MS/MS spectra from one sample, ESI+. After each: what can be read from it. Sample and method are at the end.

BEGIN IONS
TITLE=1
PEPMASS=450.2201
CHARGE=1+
70.065 77 C4H8N+
72.081 95 C4H10N+
81.070 14 C6H9+
84.081 16 C5H10N+
86.097 100 C5H12N+
95.086 15 C7H11+
99.081 13 C6H11O+
120.081 55 C8H10N+
143.118 16 C7H15N2O+
164.071 25 C9H10NO2+
180.102 28 C10H14NO2+
182.082 19 C9H12NO3+
254.066 27 C11H12NO6+
279.137 19 C19H19O2+
279.167 17
307.128 15 C15H19N2O5+
308.110 15
325.139 73 C15H21N2O6+
END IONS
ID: Best ion formula, uncertain: C22H32N3O7+. A better scan would help confirm this. Retention time: 2.8 min.

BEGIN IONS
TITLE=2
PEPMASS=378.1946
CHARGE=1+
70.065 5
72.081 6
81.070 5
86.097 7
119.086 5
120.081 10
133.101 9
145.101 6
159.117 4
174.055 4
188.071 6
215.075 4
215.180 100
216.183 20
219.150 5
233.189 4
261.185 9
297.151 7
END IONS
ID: Candidate ion formulas, none certain: C20H29ClN3O2+ (96% of fragment height). Low-mass fragments fit 145.101 C11H13+, 133.101 C10H13+, 120.081 C8H10N+, 86.097 C5H12N+, 72.081 C4H10N+. Retention time: 2.8 min.

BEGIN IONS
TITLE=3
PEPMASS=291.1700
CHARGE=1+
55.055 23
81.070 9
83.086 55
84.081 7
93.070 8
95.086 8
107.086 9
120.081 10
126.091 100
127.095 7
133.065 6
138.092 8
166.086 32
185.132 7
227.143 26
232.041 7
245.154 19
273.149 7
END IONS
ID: Candidate ion formulas, none certain: C16H23N2O3+ (89% of fragment height). Low-mass fragments fit 120.081 C8H10N+, 107.086 C8H11+, 95.086 C7H11+, 93.070 C7H9+, 84.081 C5H10N+, 83.086 C6H11+, 81.070 C6H9+, 55.055 C4H7+. Retention time: 2.8 min.

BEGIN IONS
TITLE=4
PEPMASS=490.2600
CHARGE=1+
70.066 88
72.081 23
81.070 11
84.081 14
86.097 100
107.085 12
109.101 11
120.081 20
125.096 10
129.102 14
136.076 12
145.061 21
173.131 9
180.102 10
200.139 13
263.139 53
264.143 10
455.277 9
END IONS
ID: Low-mass fragments fit 120.081 C8H10N+, 109.101 C8H13+, 107.085 C8H11+, 86.097 C5H12N+, 84.081 C5H10N+, 81.070 C6H9+, 72.081 C4H10N+, 70.066 C4H8N+. Retention time: 2.7 min.

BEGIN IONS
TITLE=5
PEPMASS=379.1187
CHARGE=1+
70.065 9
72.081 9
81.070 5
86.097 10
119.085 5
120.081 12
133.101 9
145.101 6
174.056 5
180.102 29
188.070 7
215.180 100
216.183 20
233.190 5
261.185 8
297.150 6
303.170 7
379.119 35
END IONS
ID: Low-mass fragments fit 145.101 C11H13+, 133.101 C10H13+, 120.081 C8H10N+, 86.097 C5H12N+, 81.070 C6H9+, 72.081 C4H10N+, 70.065 C4H8N+. Retention time: 2.8 min.

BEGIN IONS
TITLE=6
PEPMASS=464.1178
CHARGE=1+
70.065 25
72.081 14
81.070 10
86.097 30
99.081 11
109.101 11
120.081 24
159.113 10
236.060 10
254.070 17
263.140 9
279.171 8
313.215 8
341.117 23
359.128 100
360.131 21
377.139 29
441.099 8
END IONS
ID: Low-mass fragments fit 120.081 C8H10N+, 109.101 C8H13+, 86.097 C5H12N+, 81.070 C6H9+, 72.081 C4H10N+, 70.065 C4H8N+. Retention time: 2.7 min.

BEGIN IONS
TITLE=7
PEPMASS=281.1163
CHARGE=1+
83.086 3
107.049 78 C7H7O+
108.053 5
125.096 10
126.091 3
133.065 26 C9H9O+
134.068 3
145.065 13 C10H9O+
159.081 3
161.060 18 C10H9O2+
187.075 27 C12H11O2+ loss of C6H6O
188.080 3
221.115 6
235.112 3
239.107 8 C16H15O2+ loss of C2H2O
263.106 24 C18H15O2+ loss of H2O
264.108 5
281.117 100 C18H17O3+ (precursor)
END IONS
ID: Ion formula C18H17O3+; adduct and structure open. Retention time: 2.8 min.
Ranked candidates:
0.24 Enterolactone, O=C1OCC(Cc2cccc(O)c2)C1Cc1cccc(O)c1 as [M+H-H2O]+
0.09 O=CC(=Cc1ccc(O)cc1)CC=Cc1ccc(O)cc1 as [M+H]+
0.67 none of these

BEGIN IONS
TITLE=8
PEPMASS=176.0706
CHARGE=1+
130.065 100 C9H8N+ loss of CH2O2
131.069 11
132.044 3
149.024 2
176.071 11 C10H10NO2+ (precursor)
END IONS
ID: Tentatively Indole-3-acetic acid, O=C(O)Cc1c[nH]c2ccccc12 (C10H9NO2, [M+H]+). Class: Indoles and derivatives. Retention time: 2.7 min.
Ranked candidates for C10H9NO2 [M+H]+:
0.69 Indole-3-acetic acid, O=C(O)Cc1c[nH]c2ccccc12
0.31 none of these

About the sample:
Organism or sample type: Rattus norvegicus
Acquired on: Q Exactive
Material: feces
Title: ONR RatStudy
